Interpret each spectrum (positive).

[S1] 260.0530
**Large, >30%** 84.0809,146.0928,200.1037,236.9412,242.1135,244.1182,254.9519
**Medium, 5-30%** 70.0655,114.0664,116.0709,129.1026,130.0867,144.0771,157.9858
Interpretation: Tentative composition C6H15NO8P+. The call may need more than this one scan. Retention time: 18 s.

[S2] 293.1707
**Large, >30%** 70.0655 [C4H8N+],84.0809 [C5H10N+],154.9419,172.9527,221.1286 [C12H17N2O2+ loss of H8O4],230.1389 [C11H20NO4+ loss of CH5NO2],239.1391 [C12H19N2O3+ loss of 3 H2O],252.9190,258.1339 [C12H20NO5+ loss of H2O + NH3],276.1444 [C12H22NO6+ loss of NH3]
**Medium, 5-30%** 86.0965 [C5H12N+],130.0867 [C6H12NO2+ loss of C6H13NO4],144.1023 [C7H14NO2+ loss of C5H11NO4],276.1082
Interpretation: Tentative composition C12H25N2O6+. (p = 0.74). Retention time: 19 s.

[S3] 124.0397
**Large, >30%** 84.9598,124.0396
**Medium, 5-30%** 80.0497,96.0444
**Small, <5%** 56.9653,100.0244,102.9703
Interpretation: [M+H]+ of C6H5NO2, probably nicotinic acid, O=C(O)c1cccnc1. Retention time: 19 s.

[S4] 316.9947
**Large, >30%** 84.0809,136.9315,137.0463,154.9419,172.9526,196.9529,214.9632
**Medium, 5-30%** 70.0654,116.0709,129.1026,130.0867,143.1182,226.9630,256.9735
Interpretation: Precursor loses C2H4O2 to 256.9735, C6H10O5 to 154.9419, C6H12O6 to 136.9315. Fragments with one fitting formula: 137.0463 C5H5N4O+, 116.0709 C5H10NO2+, 84.0809 C5H10N+, 70.0654 C4H8N+. No confident formula. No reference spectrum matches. Retention time: 19 s.

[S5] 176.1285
**Large, >30%** 101.0598 [C5H9O2+ loss of C3H9NO],136.9315,140.1074 [C8H14NO+ loss of 2 H2O],154.9418,172.9526,176.1284 [C8H18NO3+ precursor]
**Medium, 5-30%** 55.0547 [C4H7+ loss of C4H11NO3],58.0656 [C3H8N+ loss of C5H10O3],72.0811 [C4H10N+ loss of C4H8O3],76.0759 [C3H10NO+ loss of C5H8O2],88.0394 [C3H6NO2+ loss of C5H12O],112.1123 [C7H14N+ loss of CH2O2 + H2O],134.0451,158.1177 [C8H16NO2+ loss of H2O]
Interpretation: Likely formula C8H17NO3 ([M+H]+, ion C8H18NO3+). (p = 0.95). Retention time: 20 s.
Possible structures for C8H17NO3 [M+H]+ (probability): 2-(1-hydroxypropan-2-ylamino)-3-methylbutanoic acid, CC(CO)NC(C(=O)O)C(C)C: 0.15; 5-(2-hydroxypropylamino)pentanoic acid, CC(O)CNCCCCC(=O)O: 0.05; 2-(1-hydroxypropan-2-ylamino)pentanoic acid, CCCC(NC(C)CO)C(=O)O: 0.03; none of these: 0.77

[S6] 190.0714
**Large, >30%** 130.0502 [C5H8NO3+ (piece *CC(NC(C)=O)C(=O)O)]
**Medium, 5-30%** 72.0811 [C4H10N+ loss of C3H2O5],84.0445 [C4H6NO+ loss of C3H6O4],84.0809 [C5H10N+ loss of C2H2O5],101.0598 [C5H9O2+ loss of C2H3NO3],102.0550 [C4H8NO2+ loss of C3H4O3],102.0914 [C5H12NO+ loss of C2O4],118.0864 [C5H12NO2+ loss of C2O3],131.0535,144.1022,148.0607 [C5H10NO4+ loss of C2H2O],154.1228,171.1493,172.1333
Interpretation: [M+H]+ of C7H11NO5, probably N-acetyl-dl-glutamic acid, CC(=O)NC(CCC(=O)O)C(=O)O. (p = 0.87). Retention time: 22 s.
Possible structures for C7H11NO5 [M+H]+ (probability): N-acetyl-dl-glutamic acid, CC(=O)NC(CCC(=O)O)C(=O)O: 0.87; none of these: 0.13

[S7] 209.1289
**Large, >30%** 55.0547 [C4H7+ loss of C7H10N2O2],101.0598 [C5H9O2+ loss of C6H8N2],109.0762 [C6H9N2+ loss of C5H8O2],110.0602 [C6H8NO+ loss of C5H9NO],209.1288 [C11H17N2O2+ precursor]
**Medium, 5-30%** 59.0496 [C3H7O+ loss of C8H10N2O],83.0493 [C5H7O+ loss of C6H10N2O],86.0965 [C5H12N+ loss of C6H5NO2],87.0441 [C4H7O2+ loss of C7H10N2],141.0663 [C6H9N2O2+ loss of C5H8],149.0599 [C9H9O2+ loss of C2H8N2],150.0551 [C8H8NO2+ loss of C3H9N],172.9525,192.0659
Interpretation: Tentative composition C11H17N2O2+. (p = 0.84). Retention time: 22 s.

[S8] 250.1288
**Large, >30%** 136.0622,186.1129 [C9H16NO3+ loss of CH2O2 + H2O],232.1181 [C10H18NO5+ loss of H2O]
**Medium, 5-30%** 70.0654 [C4H8N+ loss of C6H12O6],72.0811 [C4H10N+ loss of C6H10O6],74.0603 [C3H8NO+ loss of C7H12O5],84.0809 [C5H10N+ loss of C5H10O6],86.0966 [C5H12N+ loss of C5H8O6],101.0598 [C5H9O2+ loss of C5H11NO4],151.0868,152.0708 [C8H10NO2+ loss of C2H10O4],204.1234 [C9H18NO4+ loss of CH2O2],214.1077 [C10H16NO4+ loss of 2 H2O],232.1006
Interpretation: Likely formula C10H19NO6 ([M+H]+, ion C10H20NO6+). Likely class: Carboxylic acids and derivatives. (p = 0.90). Retention time: 22 s.
Possible structures for C10H19NO6 [M+H]+ (probability): CC(C)C(NCC(=O)C(O)C(O)CO)C(=O)O: 0.20; CC(C)C(NCC1(O)OCC(O)C1O)C(=O)O (in silico): 0.06; none of these: 0.74

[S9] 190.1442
**Large, >30%** 130.0502,190.1441 [C9H20NO3+ precursor]
**Medium, 5-30%** 72.0811 [C4H10N+ loss of C5H10O3],84.0445 [C4H6NO+ loss of C5H14O2],84.0809 [C5H10N+ loss of C4H10O3],86.0965 [C5H12N+ loss of C4H8O3],101.0598 [C5H9O2+ loss of C4H11NO],102.0550 [C4H8NO2+ loss of C5H12O],112.0758 [C6H10NO+ loss of C3H10O2],131.0535,144.1022 [C7H14NO2+ loss of C2H6O],148.0607,154.1228 [C9H16NO+ loss of 2 H2O],172.1333 [C9H18NO2+ loss of H2O]
Interpretation: Likely formula C9H19NO3 ([M+H]+, ion C9H20NO3+). (p = 0.87). Retention time: 23 s.

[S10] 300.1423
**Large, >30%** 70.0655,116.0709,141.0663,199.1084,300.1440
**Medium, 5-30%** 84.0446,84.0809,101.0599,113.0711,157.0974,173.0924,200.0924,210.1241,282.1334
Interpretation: Fragments with one fitting formula: 157.0974 C7H13N2O2+, 141.0663 C6H9N2O2+, 116.0709 C5H10NO2+, 113.0711 C5H9N2O+, 101.0599 C5H9O2+, 84.0809 C5H10N+, 84.0446 C4H6NO+, 70.0655 C4H8N+. No confident formula. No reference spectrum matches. Retention time: 23 s.

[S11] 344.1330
**Large, >30%** 70.0655 [C4H8N+],72.0811 [C4H10N+],84.0809 [C5H10N+],86.0966 [C5H12N+],116.0709 [C5H10NO2+],129.1026,146.0927,280.1180 [C14H18NO5+ loss of CH2O2 + H2O],308.1129 [C15H18NO6+ loss of 2 H2O],326.1234 [C15H20NO7+ loss of H2O]
**Medium, 5-30%** 136.0762 [C8H10NO+],148.0760 [C9H10NO+ loss of C6H12O7],165.0549 [C9H9O3+ loss of C6H13NO5],182.0817 [C9H12NO3+ loss of C6H10O5]
Interpretation: Composition C15H22NO8+; not identified further. Likely class: Carboxylic acids and derivatives. (p = 0.98). Retention time: 23 s.

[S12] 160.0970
**Large, >30%** 69.0702 [C5H9+ loss of C2H5NO3],84.9598,85.0649 [C5H9O+ loss of C2H5NO2],97.0649 [C6H9O+ loss of CH5NO2],98.0602 [C5H8NO+ loss of C2H6O2],100.0758 [C5H10NO+ loss of C2H4O2],101.0599 [C5H9O2+ loss of C2H5NO],113.9640,114.1280,142.0866 [C7H12NO2+ loss of H2O]
**Medium, 5-30%** 113.0599 [C6H9O2+ loss of CH5NO],125.0601 [C7H9O2+ loss of H2O + NH3],131.9746,160.0970 [C7H14NO3+ precursor]
Interpretation: Likely formula C7H13NO3 ([M+H]+, ion C7H14NO3+). (p = 0.78). Retention time: 25 s.

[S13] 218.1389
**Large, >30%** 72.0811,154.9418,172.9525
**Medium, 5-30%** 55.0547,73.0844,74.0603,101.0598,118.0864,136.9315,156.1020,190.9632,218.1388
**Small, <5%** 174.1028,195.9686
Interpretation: Composition C10H20NO4+; not identified further. Retention time: 26 s.

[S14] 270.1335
**Large, >30%** 127.0393 [C6H7O3+ loss of C7H13NO2],173.0125,270.1336 [C13H20NO5+ precursor]
**Medium, 5-30%** 55.0548 [C4H7+],70.0655 [C4H8N+],84.0810 [C5H10N+ loss of C8H10O5],101.0599 [C5H9O2+ loss of C8H11NO3],152.0709 [C8H10NO2+ loss of C5H10O3],155.0018,169.0974,170.0813 [C8H12NO3+ loss of C5H8O2],191.0233,252.1232 [C13H18NO4+ loss of H2O],253.1546
Interpretation: Tentative composition C13H20NO5+. (p = 0.59). Retention time: 27 s.

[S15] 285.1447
**Large, >30%** 285.1446 [C13H21N2O5+ precursor]
**Medium, 5-30%** 189.0075,197.0926 [C9H13N2O3+ loss of C4H8O2],226.1313 [C11H18N2O3+•],241.0820 [C10H13N2O5+ loss of C3H8],270.1211 [C12H18N2O5+•]
**Small, <5%** 70.0654 [C4H8N+],84.0809 [C5H10N+],116.0708 [C5H10NO2+ loss of C8H11NO3],153.0409,170.9966,173.0125,198.0961,207.0180
Interpretation: [M+H]+ of C13H20N2O5, probably Palythene, CC=CN=C1CC(O)(CO)CC(NCC(=O)O)=C1OC. Likely class: Carboxylic acids and derivatives. (p = 0.70). Retention time: 27 s.
Possible structures for C13H20N2O5 [M+H]+ (probability): Palythene, CC=CN=C1CC(O)(CO)CC(NCC(=O)O)=C1OC: 0.70; COC1=C(NCC(=O)O)CCCCCC1=NCC(=O)O: 0.04; none of these: 0.26

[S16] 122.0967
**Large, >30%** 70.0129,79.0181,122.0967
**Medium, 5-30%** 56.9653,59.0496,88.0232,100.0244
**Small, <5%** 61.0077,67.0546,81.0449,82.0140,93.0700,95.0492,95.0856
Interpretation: Composition C8H12N+; not identified further. A better scan would help confirm this. Some main peaks are unassigned, so the spectrum may be mixed. Retention time: 27 s.

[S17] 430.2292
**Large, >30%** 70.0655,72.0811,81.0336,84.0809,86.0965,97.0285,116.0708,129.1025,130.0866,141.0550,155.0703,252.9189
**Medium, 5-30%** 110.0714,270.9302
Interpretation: Fragments with one fitting formula: 155.0703 C8H11O3+, 141.0550 C7H9O3+, 130.0866 C6H12NO2+, 129.1025 C6H13N2O+, 116.0708 C5H10NO2+, 110.0714 C5H8N3+, 97.0285 C5H5O2+, 86.0965 C5H12N+, 84.0809 C5H10N+, 81.0336 C5H5O+, 72.0811 C4H10N+, 70.0655 C4H8N+. No confident formula. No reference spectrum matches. Retention time: 28 s.

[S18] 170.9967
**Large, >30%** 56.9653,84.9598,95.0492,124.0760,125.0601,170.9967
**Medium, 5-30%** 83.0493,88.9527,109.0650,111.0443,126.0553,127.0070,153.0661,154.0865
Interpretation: Precursor loses CO2 to 127.0070. No confident formula. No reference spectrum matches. Retention time: 28 s.

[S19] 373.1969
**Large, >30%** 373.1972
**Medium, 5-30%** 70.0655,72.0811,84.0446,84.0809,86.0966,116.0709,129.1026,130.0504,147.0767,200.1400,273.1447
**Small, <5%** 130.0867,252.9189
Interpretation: Fragments with one fitting formula: 147.0767 C5H11N2O3+, 130.0867 C6H12NO2+, 130.0504 C5H8NO3+, 129.1026 C6H13N2O+, 116.0709 C5H10NO2+, 86.0966 C5H12N+, 84.0809 C5H10N+, 84.0446 C4H6NO+, 72.0811 C4H10N+, 70.0655 C4H8N+. Tentative formulas, best first: C17H29N2O7+ (82% of fragment height). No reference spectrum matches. Retention time: 28 s.

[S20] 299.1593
**Large, >30%** 299.1602 [C14H23N2O5+ precursor]
**Medium, 5-30%** 70.0655 [C4H8N+],84.0809 [C5H10N+],89.0598 [C4H9O2+],101.0598 [C5H9O2+ loss of C9H14N2O3],116.0709 [C5H10NO2+ loss of C9H13NO3],150.0552 [C8H8NO2+ loss of C6H15NO3],152.0569,181.0975 [C9H13N2O2+ loss of C5H10O3],199.1083 [C9H15N2O3+ loss of C5H8O2],213.0872 [C9H13N2O4+ loss of C5H10O],253.1549 [C13H21N2O3+ loss of CH2O2],272.9596,283.1284 [C13H19N2O5+ loss of CH4]
Interpretation: Tentative composition C14H23N2O5+. A better scan would help confirm this. (p = 0.72). Retention time: 29 s.

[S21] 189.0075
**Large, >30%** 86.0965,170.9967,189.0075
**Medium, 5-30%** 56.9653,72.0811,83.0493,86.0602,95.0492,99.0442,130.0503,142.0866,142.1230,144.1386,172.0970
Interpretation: Precursor loses H2O to 170.9967, C5H8O4 to 56.9653. No confident formula. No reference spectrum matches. Retention time: 29 s.

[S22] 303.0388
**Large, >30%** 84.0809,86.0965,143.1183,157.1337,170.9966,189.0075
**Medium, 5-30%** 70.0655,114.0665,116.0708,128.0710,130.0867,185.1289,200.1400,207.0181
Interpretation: Precursor loses C5H8O4 to 170.9966. Fragments with one fitting formula: 128.0710 C6H10NO2+, 116.0708 C5H10NO2+, 114.0665 C4H8N3O+, 86.0965 C5H12N+, 84.0809 C5H10N+, 70.0655 C4H8N+. No confident formula. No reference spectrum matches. Retention time: 29 s.

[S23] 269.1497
**Large, >30%** 269.1497 [C13H21N2O4+ precursor]
**Medium, 5-30%** 55.0548 [C4H7+],69.0451 [C3H5N2+],101.0598 [C5H9O2+ loss of C8H12N2O2],169.0974 [C8H13N2O2+ loss of C5H8O2],189.0075
**Small, <5%** 70.0654 [C4H8N+ loss of C9H13NO4],83.0493 [C5H7O+ loss of C8H14N2O3],84.0809 [C5H10N+ loss of C8H11NO4],127.0393 [C6H7O3+ loss of C7H14N2O],152.0708 [C8H10NO2+ loss of C5H11NO2],170.9967,251.1389 [C13H19N2O3+ loss of H2O],252.1231 [C13H18NO4+ loss of NH3]
Interpretation: Likely formula C13H20N2O4 ([M+H]+, ion C13H21N2O4+). A better scan would help confirm this. (p = 0.74). Retention time: 30 s.

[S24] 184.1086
**Large, >30%** 84.9598,141.0550,166.0977 [C8H12N3O+ loss of H2O],184.1085 [C8H14N3O2+ precursor]
**Medium, 5-30%** 85.0649 [C5H9O+ loss of C3H5N3O],95.0492 [C6H7O+ loss of C2H7N3O],97.0650 [C6H9O+ loss of C2H5N3O],107.0857,109.0650 [C7H9O+ loss of CH5N3O],113.0599 [C6H9O2+ loss of C2H5N3],125.0601 [C7H9O2+ loss of CH5N3],138.1030 [C7H12N3+ loss of CH2O2],166.0501,167.1070
Interpretation: Likely formula C8H13N3O2 ([M+H]+, ion C8H14N3O2+). (p = 0.77). Retention time: 31 s.
Possible structures for C8H13N3O2 [M+H]+ (probability): 4-[(1-methylimidazol-2-yl)amino]butanoic acid, Cn1ccnc1NCCCC(=O)O: 0.19; none of these: 0.81

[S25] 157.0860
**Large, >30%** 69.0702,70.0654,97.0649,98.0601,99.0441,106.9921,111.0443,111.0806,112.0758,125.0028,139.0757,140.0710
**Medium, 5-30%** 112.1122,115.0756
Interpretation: Precursor loses H2O to 139.0757, CH2O2 to 111.0806, C2H6O to 111.0443, C2H4O2 to 97.0649. Fragments with one fitting formula: 139.0757 C8H11O2+, 115.0756 C6H11O2+, 112.0758 C6H10NO+, 111.0806 C7H11O+, 111.0443 C6H7O2+, 99.0441 C5H7O2+, 98.0601 C5H8NO+, 97.0649 C6H9O+, 69.0702 C5H9+. No confident formula. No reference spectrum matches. Retention time: 31 s.

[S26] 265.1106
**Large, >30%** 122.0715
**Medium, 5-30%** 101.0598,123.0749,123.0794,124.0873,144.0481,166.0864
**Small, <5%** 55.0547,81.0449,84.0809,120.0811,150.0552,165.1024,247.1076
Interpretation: Fragments with one fitting formula: 124.0873 C6H10N3+, 122.0715 C6H8N3+, 101.0598 C5H9O2+. No confident formula. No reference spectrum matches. Retention time: 33 s.

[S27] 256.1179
**Large, >30%** 167.0859,256.1181 [C12H18NO5+ precursor]
**Medium, 5-30%** 81.0337 [C5H5O+ loss of C7H13NO4],84.0810 [C5H10N+ loss of C7H8O5],84.9599,101.0599 [C5H9O2+ loss of C7H9NO3],126.0553 [C6H8NO2+ loss of C6H10O3],127.0393 [C6H7O3+ loss of C6H11NO2],158.9280,210.1129 [C11H16NO3+ loss of CH2O2],226.1313,232.9286,238.1075 [C12H16NO4+ loss of H2O],239.1392
Interpretation: Likely formula C12H17NO5 ([M+H]+, ion C12H18NO5+). A better scan would help confirm this. (p = 0.71). Retention time: 34 s.

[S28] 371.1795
**Large, >30%** 311.1606 [C15H23N2O5+ loss of H5NaO2],353.1828,371.1799 [C15H28N2NaO7+ precursor]
**Medium, 5-30%** 70.0655 [C4H8N+],84.0809 [C5H10N+],89.0598 [C4H9O2+],101.0599 [C5H9O2+],113.0598 [C6H9O2+],116.0708 [C5H10NO2+],130.0869 [C6H12NO2+],145.0502 [C6H9O4+],153.0662 [C7H9N2O2+],211.1081 [C10H15N2O3+ loss of C5H13NaO4],253.1184 [C12H17N2O4+ loss of C3H11NaO3]
Interpretation: Likely formula C15H28N2O7 ([M+Na]+, ion C15H28N2NaO7+). This ion alone may not settle the call. (p = 0.80). Retention time: 34 s.

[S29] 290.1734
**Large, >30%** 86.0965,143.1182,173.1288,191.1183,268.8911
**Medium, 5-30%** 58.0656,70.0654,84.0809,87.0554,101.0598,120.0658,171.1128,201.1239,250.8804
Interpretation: Fragments with one fitting formula: 143.1182 C7H15N2O+, 120.0658 C4H10NO3+, 101.0598 C5H9O2+, 87.0554 C3H7N2O+, 86.0965 C5H12N+, 84.0809 C5H10N+, 70.0654 C4H8N+, 58.0656 C3H8N+. No confident formula. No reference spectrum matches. Retention time: 34 s.

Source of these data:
Sample origin: Homo sapiens
Instrument: Q Exactive
Study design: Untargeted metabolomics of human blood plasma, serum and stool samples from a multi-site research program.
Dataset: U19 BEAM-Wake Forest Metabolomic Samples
